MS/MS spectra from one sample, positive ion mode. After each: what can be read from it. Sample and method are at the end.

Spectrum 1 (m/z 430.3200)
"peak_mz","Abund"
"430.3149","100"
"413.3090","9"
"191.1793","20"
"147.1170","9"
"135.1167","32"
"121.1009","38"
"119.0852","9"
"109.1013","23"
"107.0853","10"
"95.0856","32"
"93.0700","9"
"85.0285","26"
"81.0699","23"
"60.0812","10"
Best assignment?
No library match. Formula: undetermined. By mass alone: 147.1170 C11H15+, 135.1167 C10H15+, 121.1009 C9H13+, 119.0852 C9H11+, 109.1013 C8H13+, 107.0853 C8H11+, 95.0856 C7H11+, 93.0700 C7H9+, 85.0285 C4H5O2+, 81.0699 C6H9+, 60.0812 C3H10N+. It comes off at 291 s.

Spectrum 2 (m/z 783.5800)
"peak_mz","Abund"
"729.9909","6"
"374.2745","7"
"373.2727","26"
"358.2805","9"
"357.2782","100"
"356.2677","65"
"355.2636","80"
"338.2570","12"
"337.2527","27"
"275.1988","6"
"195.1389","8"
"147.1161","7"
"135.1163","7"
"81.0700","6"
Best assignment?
C48H79O8+; most likely C48H78O8 as [M+H]+. No structure assigned. Confidence 0.73. It comes off at 349 s.
Structure candidates for C48H78O8 [M+H]+, most likely first: CC(CCC(=O)O)C1CCC2C3C(O)CC4CC(OC(=O)CCC(C)C5CCC6C7C(O)CC8CC(O)CCC8(C)C7CC(O)C56C)CCC4(C)C3CCC12C (33%); CC(CCC(=O)OC1CCC2(C)C(C1)CC(O)C1C2CC(O)C2(C)C(C(C)CCC(=O)O)CCC12)C1CCC2C3CCC4CC(O)CCC4(C)C3CC(O)C12C (10%); CC(CCC(=O)OC1CCC2(C)C(C1)CC(O)C1C2CC(O)C2(C)C(C(C)CCC(=O)O)CCC12)C1CCC2C3C(O)CC4CC(O)CCC4(C)C3CCC12C (9%); other (48%)
Peak formulas, by exact mass: 373.2727 C24H37O3+; 357.2782 C24H37O2+; 355.2636 C24H35O2+; 337.2527 C24H33O+; 147.1161 C11H15+; 135.1163 C10H15+; 81.0700 C6H9+

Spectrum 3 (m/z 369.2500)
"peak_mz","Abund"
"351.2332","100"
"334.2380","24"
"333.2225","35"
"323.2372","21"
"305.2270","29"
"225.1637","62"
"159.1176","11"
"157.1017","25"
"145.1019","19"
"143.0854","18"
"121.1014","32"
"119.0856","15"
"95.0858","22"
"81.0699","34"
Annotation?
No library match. Formula: undetermined. By mass alone: 157.1017 C12H13+, 143.0854 C11H11+, 121.1014 C9H13+, 119.0856 C9H11+, 95.0858 C7H11+, 81.0699 C6H9+. It comes off at 262 s.

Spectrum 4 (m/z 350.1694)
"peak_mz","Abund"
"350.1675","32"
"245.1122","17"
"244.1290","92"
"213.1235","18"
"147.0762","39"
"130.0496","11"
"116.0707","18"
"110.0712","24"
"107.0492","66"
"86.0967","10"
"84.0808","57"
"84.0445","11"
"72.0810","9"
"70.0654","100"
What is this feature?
C15H25N3NaO5+; most likely C15H25N3O5 as [M+Na]+. No structure assigned. Class: Carboxylic acids and derivatives. Another ion of the same compound would help confirm this. Confidence 0.86. It comes off at 27 s.
Peak formulas, by exact mass: 350.1675 C15H25N3NaO5+ (precursor); 245.1122 C10H17N2O5+ (loss of C5H8NNa); 244.1290 C10H18N3O4+ (loss of C5H7NaO); 213.1235 C10H17N2O3+ (loss of C5H8NNaO2); 147.0762 C5H11N2O3+; 130.0496 C5H8NO3+; 116.0707 C5H10NO2+; 110.0712 C5H8N3+; 107.0492 C7H7O+; 86.0967 C5H12N+; 84.0808 C5H10N+; 84.0445 C4H6NO+; 72.0810 C4H10N+; 70.0654 C4H8N+

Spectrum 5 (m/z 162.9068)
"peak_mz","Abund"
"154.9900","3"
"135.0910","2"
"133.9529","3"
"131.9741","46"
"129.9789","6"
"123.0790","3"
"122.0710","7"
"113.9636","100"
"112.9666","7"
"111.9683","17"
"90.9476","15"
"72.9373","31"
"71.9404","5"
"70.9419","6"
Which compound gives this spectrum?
Likely inorganic or metal-containing ion. Confidence 0.80. It comes off at 542 s.

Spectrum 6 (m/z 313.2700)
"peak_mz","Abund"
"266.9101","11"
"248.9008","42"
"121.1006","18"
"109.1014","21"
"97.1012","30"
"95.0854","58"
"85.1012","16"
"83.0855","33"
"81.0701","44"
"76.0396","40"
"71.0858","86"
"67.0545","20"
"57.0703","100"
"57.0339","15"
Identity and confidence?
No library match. Formula: undetermined. By mass alone: 109.1014 C8H13+, 97.1012 C7H13+, 95.0854 C7H11+, 85.1012 C6H13+, 83.0855 C6H11+, 81.0701 C6H9+, 76.0396 C2H6NO2+, 71.0858 C5H11+, 67.0545 C5H7+, 57.0703 C4H9+, 57.0339 C3H5O+. It comes off at 385 s.

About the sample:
Source: Mus musculus
Mass spectrometer: Q Exactive
Latitude and longitude as deposited: 42.06 N, 87.67 W
Strain: C57BL/6N
Material: stool
Time: surgery
Extract: methanol-water (1:1)
Method: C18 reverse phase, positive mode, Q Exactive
Treatment: MV
Sleep: ad libitum
Dataset: ONR Primary - Stool
